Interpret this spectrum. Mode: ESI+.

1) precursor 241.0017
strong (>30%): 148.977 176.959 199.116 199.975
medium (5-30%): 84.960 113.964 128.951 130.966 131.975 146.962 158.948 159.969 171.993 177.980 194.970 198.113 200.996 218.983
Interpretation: Likely iron adduct ion: FeC6H9N4O3+. Elutes at 12.2 min.

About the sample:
Acquired on: Q Exactive
Method: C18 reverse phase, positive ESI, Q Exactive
Run type: blank
Project: Chemical and Genetic Fungal Diversity
